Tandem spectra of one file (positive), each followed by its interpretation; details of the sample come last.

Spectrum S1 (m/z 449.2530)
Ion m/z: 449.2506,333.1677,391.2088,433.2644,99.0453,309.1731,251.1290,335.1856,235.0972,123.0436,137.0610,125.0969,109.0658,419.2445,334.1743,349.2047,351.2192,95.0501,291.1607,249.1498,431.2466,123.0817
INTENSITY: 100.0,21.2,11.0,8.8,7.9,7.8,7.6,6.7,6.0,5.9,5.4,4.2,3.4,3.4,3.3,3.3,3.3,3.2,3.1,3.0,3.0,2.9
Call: Losses from the precursor: CH2O to 419.2445. Retention 234 s.

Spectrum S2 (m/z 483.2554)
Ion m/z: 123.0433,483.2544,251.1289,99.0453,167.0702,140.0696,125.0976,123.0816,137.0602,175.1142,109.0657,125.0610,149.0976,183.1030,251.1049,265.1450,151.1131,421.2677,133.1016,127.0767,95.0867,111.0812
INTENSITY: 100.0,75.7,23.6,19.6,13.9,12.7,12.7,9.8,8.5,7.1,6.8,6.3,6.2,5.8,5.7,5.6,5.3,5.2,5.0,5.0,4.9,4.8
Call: Low-mass fragments fit 133.1016 C10H13+, 109.0657 C7H9O+. Retention 235 s.

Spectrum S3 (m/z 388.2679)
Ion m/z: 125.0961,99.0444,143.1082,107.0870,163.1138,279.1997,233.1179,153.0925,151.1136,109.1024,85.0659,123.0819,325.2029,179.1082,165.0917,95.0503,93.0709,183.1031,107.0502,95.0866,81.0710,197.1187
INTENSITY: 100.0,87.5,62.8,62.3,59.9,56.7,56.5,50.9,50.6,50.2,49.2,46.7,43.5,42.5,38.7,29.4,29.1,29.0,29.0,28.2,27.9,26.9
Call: Tentative composition C20H38NO6+. Retention 235 s.

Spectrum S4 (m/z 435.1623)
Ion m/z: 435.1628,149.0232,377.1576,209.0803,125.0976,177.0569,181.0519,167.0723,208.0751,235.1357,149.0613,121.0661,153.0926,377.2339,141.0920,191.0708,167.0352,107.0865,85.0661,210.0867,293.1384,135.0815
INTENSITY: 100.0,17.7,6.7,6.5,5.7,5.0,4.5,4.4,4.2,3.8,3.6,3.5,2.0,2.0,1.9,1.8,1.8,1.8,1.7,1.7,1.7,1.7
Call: Low-mass fragments fit 141.0920 C8H13O2+, 135.0815 C9H11O+. Retention 237 s.

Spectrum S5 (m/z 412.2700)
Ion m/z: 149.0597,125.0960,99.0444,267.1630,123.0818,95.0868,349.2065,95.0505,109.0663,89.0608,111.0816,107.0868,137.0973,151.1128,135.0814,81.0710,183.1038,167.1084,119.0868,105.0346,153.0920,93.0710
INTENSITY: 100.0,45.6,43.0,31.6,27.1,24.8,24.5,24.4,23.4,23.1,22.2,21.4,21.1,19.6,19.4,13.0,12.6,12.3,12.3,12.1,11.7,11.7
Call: Low-mass fragments fit 153.0920 C9H13O2+, 135.0814 C9H11O+, 99.0444 C5H7O2+. Retention 237 s.

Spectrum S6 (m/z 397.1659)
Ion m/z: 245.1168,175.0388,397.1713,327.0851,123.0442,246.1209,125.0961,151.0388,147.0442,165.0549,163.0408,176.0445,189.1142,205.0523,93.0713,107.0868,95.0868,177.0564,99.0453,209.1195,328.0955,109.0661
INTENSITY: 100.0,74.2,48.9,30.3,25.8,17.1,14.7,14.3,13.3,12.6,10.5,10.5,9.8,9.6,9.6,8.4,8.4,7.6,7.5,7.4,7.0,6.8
label: C15H17O3+,C10H7O3+,-,-,C7H7O2+,-,-,C8H7O3+,C9H7O2+,C9H9O3+,-,-,-,-,-,-,-,-,-,-,-,-
Call: Tentative composition C23H25O6+. Retention 237 s.

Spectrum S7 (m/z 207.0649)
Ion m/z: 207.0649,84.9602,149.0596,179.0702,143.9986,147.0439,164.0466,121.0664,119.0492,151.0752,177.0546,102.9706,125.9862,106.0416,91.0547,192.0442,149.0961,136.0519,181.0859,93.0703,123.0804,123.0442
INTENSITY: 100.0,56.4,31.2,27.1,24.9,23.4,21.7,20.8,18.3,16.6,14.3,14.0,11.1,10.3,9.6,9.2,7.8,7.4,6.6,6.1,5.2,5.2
label: C11H11O4+ precursor,-,C9H9O2+ (C2H2O2 lost),C10H11O3+ (CO lost),-,C9H7O2+ (C2H4O2 lost),C9H8O3+•,-,C8H7O+ (C3H4O3 lost),C9H11O2+ (C2O2 lost),C10H9O3+ (CH2O lost),-,-,C7H6O+•,C7H7+,-,-,C8H8O2+•,-,C7H9+,-,C7H7O2+ (C4H4O2 lost)
Call: Tentative composition C11H11O4+. Retention 237 s.

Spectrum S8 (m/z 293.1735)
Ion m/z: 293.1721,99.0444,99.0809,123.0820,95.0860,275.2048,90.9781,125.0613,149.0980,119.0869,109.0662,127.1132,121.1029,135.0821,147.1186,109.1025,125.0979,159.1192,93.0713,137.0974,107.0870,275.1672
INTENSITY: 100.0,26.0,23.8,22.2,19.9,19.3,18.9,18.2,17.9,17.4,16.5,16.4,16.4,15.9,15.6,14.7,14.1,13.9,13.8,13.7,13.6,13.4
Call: Low-mass fragments fit 99.0809 C6H11O+, 99.0444 C5H7O2+, 95.0860 C7H11+. Retention 238 s.

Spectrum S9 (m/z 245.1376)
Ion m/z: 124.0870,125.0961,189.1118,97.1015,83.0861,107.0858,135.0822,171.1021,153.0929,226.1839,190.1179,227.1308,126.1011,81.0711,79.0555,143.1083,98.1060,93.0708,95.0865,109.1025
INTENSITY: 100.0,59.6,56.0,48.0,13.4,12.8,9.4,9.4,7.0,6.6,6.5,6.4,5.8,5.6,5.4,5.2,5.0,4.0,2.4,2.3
label: -,-,C9H17O4+ (C3H4O lost),C7H13+,C6H11+,C8H11+,-,C9H15O3+ (C3H6O2 lost),-,-,-,-,-,-,-,-,-,C7H9+,-,-
Call: Tentative composition C12H21O5+. Retention 238 s.

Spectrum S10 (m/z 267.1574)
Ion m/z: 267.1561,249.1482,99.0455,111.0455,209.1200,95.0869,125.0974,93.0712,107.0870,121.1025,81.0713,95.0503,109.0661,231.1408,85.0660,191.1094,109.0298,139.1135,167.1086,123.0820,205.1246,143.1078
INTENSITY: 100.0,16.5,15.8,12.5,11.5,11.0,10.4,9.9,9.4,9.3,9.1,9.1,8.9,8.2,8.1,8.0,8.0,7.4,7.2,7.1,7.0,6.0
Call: Losses from the precursor: H2O to 249.1482. Retention 239 s.

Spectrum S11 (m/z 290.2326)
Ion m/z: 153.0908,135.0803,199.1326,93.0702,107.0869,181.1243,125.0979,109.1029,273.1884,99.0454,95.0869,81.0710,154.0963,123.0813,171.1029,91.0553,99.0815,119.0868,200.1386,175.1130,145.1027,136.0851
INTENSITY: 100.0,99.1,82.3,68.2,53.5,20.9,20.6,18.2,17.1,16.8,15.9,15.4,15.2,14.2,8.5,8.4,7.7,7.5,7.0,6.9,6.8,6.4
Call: Candidate ion formulas, none certain: C15H32NO4+, score 0.26. Retention 239 s.

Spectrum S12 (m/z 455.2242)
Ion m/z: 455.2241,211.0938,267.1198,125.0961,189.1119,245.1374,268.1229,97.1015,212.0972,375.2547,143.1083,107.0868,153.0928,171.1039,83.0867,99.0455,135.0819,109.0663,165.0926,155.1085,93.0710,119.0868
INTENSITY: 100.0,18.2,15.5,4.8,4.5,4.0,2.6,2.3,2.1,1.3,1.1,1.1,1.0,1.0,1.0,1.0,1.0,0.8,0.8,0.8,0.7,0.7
label: C21H36NaO9+ precursor,C9H16NaO4+,C12H20NaO5+,-,C9H17O4+,C10H22NaO5+,-,C7H13+,-,-,-,-,-,-,-,-,-,-,-,-,-,-
Call: Tentative composition C21H36NaO9+. Retention 239 s.

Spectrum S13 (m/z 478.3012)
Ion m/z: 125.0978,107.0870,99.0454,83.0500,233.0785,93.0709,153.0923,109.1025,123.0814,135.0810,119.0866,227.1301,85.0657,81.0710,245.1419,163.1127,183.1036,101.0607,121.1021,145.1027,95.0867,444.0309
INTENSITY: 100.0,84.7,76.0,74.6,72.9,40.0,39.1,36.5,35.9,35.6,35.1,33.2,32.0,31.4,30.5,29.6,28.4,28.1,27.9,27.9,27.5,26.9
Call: Ion formula C23H44NO9+; adduct and structure open. A better scan would help confirm this. Retention 240 s.

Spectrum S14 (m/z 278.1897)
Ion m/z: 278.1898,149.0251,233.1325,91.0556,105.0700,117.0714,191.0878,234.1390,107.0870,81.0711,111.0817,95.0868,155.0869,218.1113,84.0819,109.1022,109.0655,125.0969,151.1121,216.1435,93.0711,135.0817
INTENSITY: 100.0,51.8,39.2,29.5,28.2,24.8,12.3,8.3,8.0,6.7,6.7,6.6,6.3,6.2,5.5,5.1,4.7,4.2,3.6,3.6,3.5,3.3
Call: Ion formula C20H24N+; adduct and structure open. A better scan would help confirm this. Retention 241 s.

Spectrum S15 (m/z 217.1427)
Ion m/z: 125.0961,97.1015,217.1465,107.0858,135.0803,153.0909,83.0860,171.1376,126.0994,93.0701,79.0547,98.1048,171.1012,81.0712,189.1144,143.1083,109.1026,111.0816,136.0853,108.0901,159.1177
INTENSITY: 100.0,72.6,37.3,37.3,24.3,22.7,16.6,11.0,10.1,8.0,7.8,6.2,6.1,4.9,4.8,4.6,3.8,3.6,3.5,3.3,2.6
label: -,C7H13+,-,C8H11+,C9H11O+ (C2H10O3 lost),C9H13O2+ (C2H8O2 lost),C6H11+,C10H19O2+ (CH2O2 lost),-,C7H9+,C6H7+,-,C9H15O3+ (C2H6O lost),-,-,-,-,-,-,-,-
Call: [M+H]+ of C11H20O4; best candidate, uncertain: azelaic acid monoethyl ester, CCOC(=O)CCCCCCCC(=O)O. Retention 241 s.
Chance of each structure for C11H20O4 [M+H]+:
azelaic acid monoethyl ester, CCOC(=O)CCCCCCCC(=O)O: 0.55
Undecanedioic acid, O=C(O)CCCCCCCCCC(=O)O: 0.03
other: 0.42

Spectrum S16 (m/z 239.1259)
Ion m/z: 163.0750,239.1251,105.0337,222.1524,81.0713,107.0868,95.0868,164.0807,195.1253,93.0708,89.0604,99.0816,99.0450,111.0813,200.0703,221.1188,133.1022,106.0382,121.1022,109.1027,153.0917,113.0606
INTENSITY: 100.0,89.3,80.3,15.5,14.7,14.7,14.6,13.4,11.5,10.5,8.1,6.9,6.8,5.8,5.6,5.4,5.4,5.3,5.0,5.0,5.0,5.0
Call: Ion formula C11H20NaO4+; adduct and structure open. This ion alone may not settle the call. Retention 241 s.

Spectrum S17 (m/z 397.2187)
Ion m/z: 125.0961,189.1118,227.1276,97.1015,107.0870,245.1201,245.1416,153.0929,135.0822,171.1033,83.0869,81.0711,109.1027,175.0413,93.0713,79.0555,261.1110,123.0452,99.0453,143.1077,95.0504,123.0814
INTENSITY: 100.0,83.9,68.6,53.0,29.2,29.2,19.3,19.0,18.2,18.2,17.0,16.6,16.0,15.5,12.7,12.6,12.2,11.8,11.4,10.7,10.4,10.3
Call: Low-mass fragments fit 143.1077 C8H15O2+, 97.1015 C7H13+. Retention 242 s.

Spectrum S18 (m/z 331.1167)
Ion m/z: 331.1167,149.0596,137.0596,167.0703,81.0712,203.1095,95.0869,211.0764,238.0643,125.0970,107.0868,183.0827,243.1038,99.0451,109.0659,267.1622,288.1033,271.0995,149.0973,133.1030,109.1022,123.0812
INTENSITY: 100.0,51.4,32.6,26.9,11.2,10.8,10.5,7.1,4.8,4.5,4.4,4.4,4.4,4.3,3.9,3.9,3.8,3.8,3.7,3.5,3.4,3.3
label: C18H19O6+ precursor,C9H9O2+,C8H9O2+,C9H11O3+,-,-,-,C14H11O2+,-,-,-,-,-,C5H7O2+,C7H9O+,-,-,-,-,-,C8H13+,-
Call: Ion C18H19O6+, likely [M+H]+ of C18H18O6; structure open. A better scan would help confirm this. Retention 242 s.

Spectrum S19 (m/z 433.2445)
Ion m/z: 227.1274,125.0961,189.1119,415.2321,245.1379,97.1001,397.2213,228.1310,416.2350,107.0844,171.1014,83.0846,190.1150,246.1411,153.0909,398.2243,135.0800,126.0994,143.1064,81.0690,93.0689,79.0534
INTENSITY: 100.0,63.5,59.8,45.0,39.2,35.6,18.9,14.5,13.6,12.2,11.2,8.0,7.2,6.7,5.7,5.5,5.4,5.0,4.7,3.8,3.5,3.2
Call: Probably not a sample metabolite as such: magnesium adduct ion, MgC18H39N3O5S+. Retention 244 s.

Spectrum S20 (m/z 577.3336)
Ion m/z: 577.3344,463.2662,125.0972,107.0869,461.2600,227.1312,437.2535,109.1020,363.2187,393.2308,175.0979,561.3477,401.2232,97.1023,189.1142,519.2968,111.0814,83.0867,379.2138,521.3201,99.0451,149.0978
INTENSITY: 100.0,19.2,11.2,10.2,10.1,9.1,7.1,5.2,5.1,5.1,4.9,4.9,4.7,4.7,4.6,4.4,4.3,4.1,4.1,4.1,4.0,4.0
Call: Low-mass fragments fit 109.1020 C8H13+. Retention 244 s.

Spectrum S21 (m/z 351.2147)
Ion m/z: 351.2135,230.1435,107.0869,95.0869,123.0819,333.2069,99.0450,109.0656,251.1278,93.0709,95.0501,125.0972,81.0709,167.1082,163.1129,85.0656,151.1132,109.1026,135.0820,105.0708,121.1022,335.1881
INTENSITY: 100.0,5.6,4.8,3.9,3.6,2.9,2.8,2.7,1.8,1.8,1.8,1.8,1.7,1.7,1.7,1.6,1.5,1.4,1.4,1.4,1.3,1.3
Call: Low-mass fragments fit 109.0656 C7H9O+, 105.0708 C8H9+, 99.0450 C5H7O2+, 95.0501 C6H7O+, 85.0656 C5H9O+. Retention 245 s.

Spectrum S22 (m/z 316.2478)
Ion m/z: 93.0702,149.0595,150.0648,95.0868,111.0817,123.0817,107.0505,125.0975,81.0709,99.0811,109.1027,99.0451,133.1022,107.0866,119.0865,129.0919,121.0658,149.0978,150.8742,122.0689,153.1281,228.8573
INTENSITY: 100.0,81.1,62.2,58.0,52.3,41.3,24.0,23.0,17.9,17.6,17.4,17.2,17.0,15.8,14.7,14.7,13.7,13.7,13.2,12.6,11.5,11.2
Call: Ion formula C17H34NO4+; adduct and structure open. Retention 247 s.

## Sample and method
Source given for the study: drinking fountain
Acquired on: Q Exactive
Preparation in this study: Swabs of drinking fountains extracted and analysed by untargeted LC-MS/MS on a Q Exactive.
Setting: public drinking fountain
Material: drinking fountain swab
Project: Wide MS Course Human Habitat Group 5
